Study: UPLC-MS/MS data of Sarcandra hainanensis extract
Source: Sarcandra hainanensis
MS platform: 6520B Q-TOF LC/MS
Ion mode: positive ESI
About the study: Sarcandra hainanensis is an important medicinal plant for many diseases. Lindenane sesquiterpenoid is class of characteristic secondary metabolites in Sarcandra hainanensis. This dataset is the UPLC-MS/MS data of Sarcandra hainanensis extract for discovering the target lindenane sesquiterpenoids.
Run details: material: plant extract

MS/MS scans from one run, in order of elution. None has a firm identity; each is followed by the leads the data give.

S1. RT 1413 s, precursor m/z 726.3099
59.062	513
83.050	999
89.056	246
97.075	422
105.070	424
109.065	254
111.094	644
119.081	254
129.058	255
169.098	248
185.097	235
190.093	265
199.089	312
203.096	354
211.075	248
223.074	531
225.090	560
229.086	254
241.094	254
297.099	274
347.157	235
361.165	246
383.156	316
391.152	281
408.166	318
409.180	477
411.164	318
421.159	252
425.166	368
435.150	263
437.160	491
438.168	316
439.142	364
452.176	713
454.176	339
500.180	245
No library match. No confident formula. Low-mass fragments fit 109.065 C7H9O+, 105.070 C8H9+.

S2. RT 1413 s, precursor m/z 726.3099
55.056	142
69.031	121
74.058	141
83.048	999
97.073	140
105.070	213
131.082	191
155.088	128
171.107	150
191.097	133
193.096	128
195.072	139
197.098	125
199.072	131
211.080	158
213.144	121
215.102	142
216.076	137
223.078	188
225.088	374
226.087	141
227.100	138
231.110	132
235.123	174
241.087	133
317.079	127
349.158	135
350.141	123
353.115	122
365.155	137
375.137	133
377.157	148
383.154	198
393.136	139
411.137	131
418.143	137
Best ion formula, uncertain: C38H48NO13+. Class: Prenol lipids. Estimated probability 0.57.
Peak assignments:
- 418.143 = C18H26O11+•
- 411.137 = C15H25NO12+•
- 393.136 = C16H25O11+
- 383.154 = C15H27O11+
- 377.157 = C20H25O7+
- 375.137 = C27H19O2+
- 365.155 = C26H21O2+
- 353.115 = C24H17O3+
- 350.141 = C14H24NO9+
- 349.158 = C26H21O+
- 317.079 = C20H13O4+
- 241.087 = C18H11N+•
- 226.087 = C14H12NO2+
- 216.076 = C13H12O3+•
- 211.080 = C7H15O7+
- 105.070 = C8H9+
- 83.048 = C5H7O+

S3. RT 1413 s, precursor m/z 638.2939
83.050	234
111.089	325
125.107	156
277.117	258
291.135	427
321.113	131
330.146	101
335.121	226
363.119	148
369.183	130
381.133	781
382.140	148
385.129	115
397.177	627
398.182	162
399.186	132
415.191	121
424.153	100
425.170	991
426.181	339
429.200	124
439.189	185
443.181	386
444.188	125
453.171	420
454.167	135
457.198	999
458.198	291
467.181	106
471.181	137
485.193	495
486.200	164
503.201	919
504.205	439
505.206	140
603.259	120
Best ion formula, uncertain: C35H44NO10+. Estimated probability 0.78.
Peak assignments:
- 603.259 = C35H39O9+ (loss of H2O + NH3)
- 503.201 = C30H31O7+
- 486.200 = C30H30O6+•
- 458.198 = C21H32NO10+
- 457.198 = C29H29O5+
- 454.167 = C21H28NO10+
- 453.171 = C22H29O10+
- 444.188 = C28H28O5+•
- 443.181 = C28H27O5+
- 429.200 = C20H31NO9+•
- 426.181 = C28H26O4+•
- 415.191 = C27H27O4+
- 399.186 = C19H29NO8+•
- 397.177 = C27H25O3+
- 382.140 = C22H22O6+•
- 381.133 = C22H21O6+
- 369.183 = C26H25O2+
- 363.119 = C22H19O5+
- 335.121 = C13H21NO9+•
- 330.146 = C22H20NO2+
- 291.135 = C20H19O2+

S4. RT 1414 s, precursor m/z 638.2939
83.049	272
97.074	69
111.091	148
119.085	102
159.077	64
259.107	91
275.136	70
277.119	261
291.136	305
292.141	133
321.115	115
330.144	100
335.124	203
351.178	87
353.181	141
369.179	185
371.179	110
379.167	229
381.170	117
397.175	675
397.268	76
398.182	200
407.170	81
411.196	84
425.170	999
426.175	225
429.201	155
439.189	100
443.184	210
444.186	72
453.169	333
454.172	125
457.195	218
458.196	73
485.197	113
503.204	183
Likely formula C35H40O10 ([M+NH4]+, ion C35H44NO10+). Estimated probability 0.82.
Peak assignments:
- 503.204 = C30H31O7+
- 457.195 = C29H29O5+
- 443.184 = C28H27O5+
- 429.201 = C28H29O4+
- 397.175 = C27H25O3+
- 369.179 = C18H27NO7+•
- 351.178 = C19H27O6+
- 335.124 = C21H19O4+
- 330.144 = C19H22O5+•
- 321.115 = C13H21O9+
- 291.136 = C20H19O2+
- 277.119 = C19H17O2+
- 119.085 = C9H11+
- 83.049 = C5H7O+

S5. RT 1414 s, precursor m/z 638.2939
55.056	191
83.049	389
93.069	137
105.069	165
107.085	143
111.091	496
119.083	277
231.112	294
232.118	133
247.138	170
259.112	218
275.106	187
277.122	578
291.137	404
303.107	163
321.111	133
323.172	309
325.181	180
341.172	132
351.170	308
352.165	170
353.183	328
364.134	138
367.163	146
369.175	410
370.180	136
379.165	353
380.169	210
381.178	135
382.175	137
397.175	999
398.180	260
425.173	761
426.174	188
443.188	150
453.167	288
Best ion formula, uncertain: C36H40N5O6+. Estimated probability 0.53.
Peak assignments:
- 453.167 = C29H25O5+
- 443.188 = C22H27N4O6+
- 425.173 = C28H25O4+
- 382.175 = C21H24N3O4+
- 381.178 = C22H25N2O4+
- 380.169 = C20H22N5O3+
- 369.175 = C16H25N4O6+
- 367.163 = C21H23N2O4+
- 364.134 = C25H18NO2+
- 353.183 = C21H25N2O3+
- 325.181 = C24H23N+•
- 303.107 = C14H15N4O4+
- 291.137 = C20H19O2+
- 277.122 = C19H17O2+
- 275.106 = C19H15O2+
- 259.112 = C19H15O+
- 247.138 = C9H19N4O4+
- 231.112 = C13H15N2O2+
- 111.091 = C6H11N2+
- 107.085 = C8H11+
- 105.069 = C8H9+
- 93.069 = C7H9+
- 83.049 = C5H7O+

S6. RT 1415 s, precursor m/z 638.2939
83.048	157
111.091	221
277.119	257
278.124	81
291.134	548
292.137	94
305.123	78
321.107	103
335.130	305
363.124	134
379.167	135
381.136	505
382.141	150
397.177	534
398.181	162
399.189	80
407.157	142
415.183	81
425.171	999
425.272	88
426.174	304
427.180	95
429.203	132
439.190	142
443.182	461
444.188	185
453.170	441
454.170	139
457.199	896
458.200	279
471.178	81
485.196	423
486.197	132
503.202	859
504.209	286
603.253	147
Best ion formula, uncertain: C35H44NO10+. Estimated probability 0.78.
Peak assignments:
- 603.253 = C35H39O9+ (loss of H2O + NH3)
- 504.209 = C30H32O7+•
- 503.202 = C30H31O7+
- 457.199 = C29H29O5+
- 454.170 = C21H28NO10+
- 453.170 = C22H29O10+
- 443.182 = C28H27O5+
- 429.203 = C28H29O4+
- 407.157 = C20H25NO8+•
- 397.177 = C27H25O3+
- 363.124 = C15H23O10+
- 335.130 = C14H23O9+
- 305.123 = C13H21O8+
- 291.134 = C20H19O2+
- 277.119 = C19H17O2+
- 83.048 = C5H7O+

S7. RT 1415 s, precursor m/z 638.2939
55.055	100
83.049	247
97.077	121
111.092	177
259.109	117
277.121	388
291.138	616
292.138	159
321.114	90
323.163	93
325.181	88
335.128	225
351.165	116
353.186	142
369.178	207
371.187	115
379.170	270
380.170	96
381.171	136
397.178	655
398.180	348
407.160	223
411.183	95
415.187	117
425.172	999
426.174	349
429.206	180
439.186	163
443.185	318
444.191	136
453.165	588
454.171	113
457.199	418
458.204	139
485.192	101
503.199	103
Best ion formula, uncertain: C35H44NO10+. Estimated probability 0.84.
Peak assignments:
- 457.199 = C29H29O5+
- 443.185 = C28H27O5+
- 429.206 = C28H29O4+
- 415.187 = C27H27O4+
- 398.180 = C19H28NO8+
- 397.178 = C27H25O3+
- 380.170 = C19H26NO7+
- 371.187 = C15H31O10+
- 369.178 = C18H27NO7+•
- 353.186 = C26H25O+
- 351.165 = C15H27O9+
- 335.128 = C21H19O4+
- 323.163 = C21H23O3+
- 291.138 = C20H19O2+
- 277.121 = C19H17O2+
- 259.109 = C19H15O+
- 83.049 = C5H7O+
- 55.055 = C4H7+

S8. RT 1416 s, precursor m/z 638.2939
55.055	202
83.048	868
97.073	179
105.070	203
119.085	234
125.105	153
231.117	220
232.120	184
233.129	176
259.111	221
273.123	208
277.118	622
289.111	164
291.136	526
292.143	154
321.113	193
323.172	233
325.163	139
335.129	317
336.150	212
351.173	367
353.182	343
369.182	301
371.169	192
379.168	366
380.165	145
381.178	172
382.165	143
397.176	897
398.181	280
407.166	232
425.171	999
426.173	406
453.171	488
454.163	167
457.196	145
Best ion formula, uncertain: C36H40N5O6+. Estimated probability 0.53.
Peak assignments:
- 454.163 = C28H24NO5+
- 453.171 = C29H25O5+
- 380.165 = C26H22NO2+
- 379.168 = C27H23O2+
- 371.169 = C19H23N4O4+
- 369.182 = C26H25O2+
- 351.173 = C26H23O+
- 336.150 = C23H18N3+
- 335.129 = C22H15N4+
- 292.143 = C18H18N3O+
- 291.136 = C20H19O2+
- 289.111 = C10H17N4O6+
- 277.118 = C14H17N2O4+
- 273.123 = C15H17N2O3+
- 259.111 = C19H15O+
- 233.129 = C13H17N2O2+
- 232.120 = C13H16N2O2+•
- 231.117 = C18H15+
- 119.085 = C9H11+
- 105.070 = C8H9+
- 83.048 = C5H7O+
- 55.055 = C4H7+

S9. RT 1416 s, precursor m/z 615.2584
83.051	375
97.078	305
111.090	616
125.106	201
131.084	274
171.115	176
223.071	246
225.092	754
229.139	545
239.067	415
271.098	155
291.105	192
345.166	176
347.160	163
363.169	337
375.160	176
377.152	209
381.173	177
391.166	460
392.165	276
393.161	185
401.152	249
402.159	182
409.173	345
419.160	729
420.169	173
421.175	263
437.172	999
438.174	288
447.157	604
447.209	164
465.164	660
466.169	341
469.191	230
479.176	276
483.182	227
Best ion formula, uncertain: C36H39O9+. A better scan would help confirm this.

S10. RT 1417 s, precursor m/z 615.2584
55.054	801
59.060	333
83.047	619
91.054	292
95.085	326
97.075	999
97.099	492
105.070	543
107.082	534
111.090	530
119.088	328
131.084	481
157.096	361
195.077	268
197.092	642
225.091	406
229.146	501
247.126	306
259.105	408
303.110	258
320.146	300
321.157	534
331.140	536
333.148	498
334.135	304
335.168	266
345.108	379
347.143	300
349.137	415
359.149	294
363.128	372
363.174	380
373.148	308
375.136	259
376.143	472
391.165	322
Best ion formula, uncertain: C36H39O9+. A better scan would help confirm this.

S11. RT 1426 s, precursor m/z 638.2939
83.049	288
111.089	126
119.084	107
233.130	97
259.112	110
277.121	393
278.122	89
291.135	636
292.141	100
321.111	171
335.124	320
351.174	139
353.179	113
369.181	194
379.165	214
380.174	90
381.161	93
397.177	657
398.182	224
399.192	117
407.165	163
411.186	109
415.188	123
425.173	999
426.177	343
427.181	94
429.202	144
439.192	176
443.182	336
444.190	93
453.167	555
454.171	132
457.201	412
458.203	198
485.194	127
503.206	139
Best ion formula, uncertain: C35H44NO10+. Estimated probability 0.84.
Peak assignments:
- 503.206 = C30H31O7+
- 457.201 = C29H29O5+
- 443.182 = C28H27O5+
- 439.192 = C22H31O9+
- 429.202 = C28H29O4+
- 415.188 = C27H27O4+
- 411.186 = C20H29NO8+•
- 407.165 = C21H27O8+
- 399.192 = C27H27O3+
- 397.177 = C27H25O3+
- 369.181 = C26H25O2+
- 353.179 = C15H29O9+
- 351.174 = C26H23O+
- 335.124 = C21H19O4+
- 321.111 = C20H17O4+
- 291.135 = C20H19O2+
- 277.121 = C19H17O2+
- 259.112 = C19H15O+
- 233.130 = C18H17+
- 119.084 = C9H11+
- 83.049 = C5H7O+

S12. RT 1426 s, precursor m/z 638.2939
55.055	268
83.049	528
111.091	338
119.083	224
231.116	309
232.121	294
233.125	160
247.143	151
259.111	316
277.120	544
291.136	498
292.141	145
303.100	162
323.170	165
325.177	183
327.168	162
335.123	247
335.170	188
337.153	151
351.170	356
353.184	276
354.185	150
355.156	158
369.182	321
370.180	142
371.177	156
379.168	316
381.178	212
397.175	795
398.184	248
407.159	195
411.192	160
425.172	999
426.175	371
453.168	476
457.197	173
Best ion formula, uncertain: C36H40N5O6+. Estimated probability 0.53.
Peak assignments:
- 453.168 = C29H25O5+
- 425.172 = C28H25O4+
- 407.159 = C23H23N2O5+
- 398.184 = C25H24N3O2+
- 381.178 = C22H25N2O4+
- 379.168 = C27H23O2+
- 371.177 = C29H23+
- 370.180 = C25H24NO2+
- 355.156 = C22H19N4O+
- 354.185 = C25H24NO+
- 353.184 = C21H25N2O3+
- 337.153 = C20H21N2O3+
- 335.170 = C16H23N4O4+
- 335.123 = C16H19N2O6+
- 327.168 = C19H23N2O3+
- 323.170 = C15H23N4O4+
- 303.100 = C20H15O3+
- 291.136 = C20H19O2+
- 277.120 = C19H17O2+
- 259.111 = C19H15O+
- 247.143 = C14H19N2O2+
- 232.121 = C13H16N2O2+•
- 231.116 = C18H15+
- 111.091 = C6H11N2+
- 83.049 = C5H7O+
- 55.055 = C4H7+

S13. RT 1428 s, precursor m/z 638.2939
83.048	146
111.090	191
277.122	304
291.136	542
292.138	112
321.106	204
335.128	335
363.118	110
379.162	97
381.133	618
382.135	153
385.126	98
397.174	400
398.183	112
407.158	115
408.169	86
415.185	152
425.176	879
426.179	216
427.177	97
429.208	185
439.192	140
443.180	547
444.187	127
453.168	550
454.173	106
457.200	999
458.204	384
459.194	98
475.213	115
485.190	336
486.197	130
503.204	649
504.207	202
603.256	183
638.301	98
Best ion formula, uncertain: C35H44NO10+. Estimated probability 0.78.
Peak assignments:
- 603.256 = C35H39O9+ (loss of H2O + NH3)
- 503.204 = C30H31O7+
- 459.194 = C32H27O3+
- 457.200 = C29H29O5+
- 444.187 = C20H30NO10+
- 443.180 = C28H27O5+
- 439.192 = C22H31O9+
- 429.208 = C21H33O9+
- 425.176 = C21H29O9+
- 415.185 = C27H27O4+
- 407.158 = C20H25NO8+•
- 398.183 = C27H26O3+•
- 385.126 = C21H21O7+
- 381.133 = C22H21O6+
- 363.118 = C22H19O5+
- 335.128 = C21H19O4+
- 321.106 = C12H19NO9+•
- 291.136 = C20H19O2+
- 277.122 = C19H17O2+
- 83.048 = C5H7O+

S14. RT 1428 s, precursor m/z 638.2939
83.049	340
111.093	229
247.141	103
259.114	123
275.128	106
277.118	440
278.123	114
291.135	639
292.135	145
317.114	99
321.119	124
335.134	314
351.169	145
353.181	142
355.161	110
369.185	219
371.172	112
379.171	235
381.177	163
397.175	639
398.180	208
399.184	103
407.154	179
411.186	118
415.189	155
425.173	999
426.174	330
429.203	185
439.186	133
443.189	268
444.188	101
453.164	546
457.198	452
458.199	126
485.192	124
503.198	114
Best ion formula, uncertain: C35H44NO10+. Estimated probability 0.84.
Peak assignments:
- 457.198 = C29H29O5+
- 453.164 = C21H27NO10+•
- 444.188 = C20H30NO10+
- 443.189 = C21H31O10+
- 429.203 = C28H29O4+
- 426.174 = C20H28NO9+
- 415.189 = C27H27O4+
- 411.186 = C20H29NO8+•
- 407.154 = C20H25NO8+•
- 381.177 = C19H27NO7+•
- 379.171 = C20H27O7+
- 371.172 = C21H25NO5+•
- 369.185 = C26H25O2+
- 335.134 = C14H23O9+
- 317.114 = C21H17O3+
- 292.135 = C12H22NO7+
- 291.135 = C20H19O2+
- 275.128 = C16H19O4+
- 83.049 = C5H7O+

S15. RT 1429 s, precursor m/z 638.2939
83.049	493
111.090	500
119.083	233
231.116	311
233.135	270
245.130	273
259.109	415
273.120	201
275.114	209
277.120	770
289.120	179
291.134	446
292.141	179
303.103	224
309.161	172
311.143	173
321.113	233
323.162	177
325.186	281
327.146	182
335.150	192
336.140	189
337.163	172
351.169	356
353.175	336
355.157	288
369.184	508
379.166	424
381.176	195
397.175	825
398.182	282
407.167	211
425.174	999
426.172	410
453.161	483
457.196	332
Best ion formula, uncertain: C35H44NO10+. A better scan would help confirm this. Estimated probability 0.82.
Peak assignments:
- 457.196 = C29H29O5+
- 453.161 = C21H27NO10+•
- 426.172 = C20H28NO9+
- 407.167 = C21H27O8+
- 398.182 = C19H28NO8+
- 397.175 = C27H25O3+
- 369.184 = C26H25O2+
- 355.157 = C14H27O10+
- 353.175 = C22H25O4+
- 337.163 = C18H25O6+
- 327.146 = C19H21NO4+•
- 323.162 = C21H23O3+
- 321.113 = C20H17O4+
- 311.143 = C23H19O+
- 309.161 = C24H21+
- 303.103 = C23H13N+•
- 291.134 = C20H19O2+
- 289.120 = C20H17O2+
- 277.120 = C19H17O2+
- 275.114 = C15H17NO4+•
- 273.120 = C12H19NO6+•
- 259.109 = C19H15O+
- 245.130 = C19H17+
- 231.116 = C18H15+
- 83.049 = C5H7O+
